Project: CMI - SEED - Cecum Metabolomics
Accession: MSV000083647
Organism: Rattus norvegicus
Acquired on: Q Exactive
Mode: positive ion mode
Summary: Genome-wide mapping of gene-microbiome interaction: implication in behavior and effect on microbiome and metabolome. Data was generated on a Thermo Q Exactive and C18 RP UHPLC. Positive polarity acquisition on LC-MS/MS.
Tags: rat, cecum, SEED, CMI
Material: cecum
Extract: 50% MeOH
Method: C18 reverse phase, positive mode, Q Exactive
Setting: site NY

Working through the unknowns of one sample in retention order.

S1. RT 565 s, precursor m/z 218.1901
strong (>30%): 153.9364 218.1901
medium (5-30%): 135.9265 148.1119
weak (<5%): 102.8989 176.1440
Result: Ion formula C15H24N+; adduct and structure open. This scan alone may not settle the call.

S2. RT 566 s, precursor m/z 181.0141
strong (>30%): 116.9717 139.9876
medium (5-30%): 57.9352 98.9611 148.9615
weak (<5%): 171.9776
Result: Likely inorganic or metal-containing ion.

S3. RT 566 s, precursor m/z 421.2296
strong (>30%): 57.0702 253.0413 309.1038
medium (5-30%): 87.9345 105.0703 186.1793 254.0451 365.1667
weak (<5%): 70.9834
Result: Small ions: 105.0703 C8H9+, 57.0702 C4H9+.

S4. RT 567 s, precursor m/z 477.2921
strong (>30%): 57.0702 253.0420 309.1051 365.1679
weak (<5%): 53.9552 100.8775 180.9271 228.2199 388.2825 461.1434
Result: Tentative composition C28H43FO3P+.
Fragment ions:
- 57.0702 C4H9+
- 253.0420 C12H11FO3P+
- 309.1051 C16H19FO3P+ loss of C12H24
- 365.1679 C20H27FO3P+ loss of C8H16
Chance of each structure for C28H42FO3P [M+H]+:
- CC(C)(C)c1ccc(OP(=O)(F)Oc2ccc(C(C)(C)C)cc2C(C)(C)C)c(C(C)(C)C)c1 (0.49)
- other (0.51)

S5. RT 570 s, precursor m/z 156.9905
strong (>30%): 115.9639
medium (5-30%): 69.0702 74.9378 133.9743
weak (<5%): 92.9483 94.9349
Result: Likely inorganic or metal-containing ion.

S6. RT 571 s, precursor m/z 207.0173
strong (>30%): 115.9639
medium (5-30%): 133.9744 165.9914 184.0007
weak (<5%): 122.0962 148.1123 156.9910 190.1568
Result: Likely inorganic or metal-containing ion.

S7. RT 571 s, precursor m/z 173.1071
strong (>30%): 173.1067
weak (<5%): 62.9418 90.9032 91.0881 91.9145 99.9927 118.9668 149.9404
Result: Ion formula C11H13N2+; adduct and structure open. This scan alone may not settle the call.

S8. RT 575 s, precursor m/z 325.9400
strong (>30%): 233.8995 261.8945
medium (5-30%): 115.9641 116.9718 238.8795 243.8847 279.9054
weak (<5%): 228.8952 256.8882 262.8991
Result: Likely inorganic or metal-containing ion.

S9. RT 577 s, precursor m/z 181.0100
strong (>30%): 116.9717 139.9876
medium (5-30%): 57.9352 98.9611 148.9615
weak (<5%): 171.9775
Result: Likely inorganic or metal-containing ion.

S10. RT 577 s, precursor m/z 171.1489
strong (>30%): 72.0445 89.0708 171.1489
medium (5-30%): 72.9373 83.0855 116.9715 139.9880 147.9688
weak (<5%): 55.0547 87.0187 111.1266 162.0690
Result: Tentatively 3-Cyclohexyl-1,1-dimethylurea, CN(C)C(=O)NC1CCCCC1 (C9H18N2O, [M+H]+).
Fragment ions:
- 72.0445 C3H6NO+ loss of C6H13N
- 83.0855 C6H11+ loss of C3H8N2O
- 89.0708 C3H9N2O+ loss of C6H10
- 171.1489 C9H19N2O+ (precursor)
Chance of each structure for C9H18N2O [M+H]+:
- 3-Cyclohexyl-1,1-dimethylurea, CN(C)C(=O)NC1CCCCC1 (0.58)
- other (0.42)

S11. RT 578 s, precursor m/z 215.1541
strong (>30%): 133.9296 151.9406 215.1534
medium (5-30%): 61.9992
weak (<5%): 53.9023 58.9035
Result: Likely inorganic or metal-containing ion. This scan alone may not settle the call.

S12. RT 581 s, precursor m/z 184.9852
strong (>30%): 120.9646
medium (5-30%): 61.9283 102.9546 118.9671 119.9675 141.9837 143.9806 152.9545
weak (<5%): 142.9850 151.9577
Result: Likely inorganic or metal-containing ion.

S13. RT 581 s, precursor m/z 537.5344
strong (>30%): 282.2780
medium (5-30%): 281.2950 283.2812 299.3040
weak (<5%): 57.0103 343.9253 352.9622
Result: Tentatively N-[2-(hexadecanoylamino)ethyl]hexadecanamide, CCCCCCCCCCCCCCCC(=O)NCCNC(=O)CCCCCCCCCCCCCCC or a related isomer (C34H68N2O2, [M+H]+). Likely class: Fatty Acyls.
Fragment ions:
- 281.2950 C18H37N2+
- 282.2780 C18H36NO+
- 299.3040 C18H39N2O+
Chance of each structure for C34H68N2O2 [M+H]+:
- N-[2-(hexadecanoylamino)ethyl]hexadecanamide, CCCCCCCCCCCCCCCC(=O)NCCNC(=O)CCCCCCCCCCCCCCC (0.68)
- other (0.32)

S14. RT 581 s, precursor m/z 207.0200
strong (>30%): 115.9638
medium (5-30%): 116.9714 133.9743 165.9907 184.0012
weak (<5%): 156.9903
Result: Likely inorganic or metal-containing ion. This scan alone may not settle the call.

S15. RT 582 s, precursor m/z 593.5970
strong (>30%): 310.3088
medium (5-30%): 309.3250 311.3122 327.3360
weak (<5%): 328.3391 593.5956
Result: [M+H]+ of C38H76N2O2; probably CCCCCCCCCCCCCCCCCC(=O)NCCNC(=O)CCCCCCCCCCCCCCCCC or a near isomer. Likely class: Fatty Acyls.
Fragment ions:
- 309.3250 C20H41N2+
- 310.3088 C20H40NO+
- 327.3360 C20H43N2O+
- 593.5956 C38H77N2O2+ (precursor)
Chance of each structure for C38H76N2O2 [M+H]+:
- CCCCCCCCCCCCCCCCCC(=O)NCCNC(=O)CCCCCCCCCCCCCCCCC (0.75)
- other (0.25)

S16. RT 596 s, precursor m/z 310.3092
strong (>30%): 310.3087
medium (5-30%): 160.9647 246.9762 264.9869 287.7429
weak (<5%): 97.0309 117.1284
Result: Ion formula C20H40NO+; adduct and structure open. May be an in-source fragment.
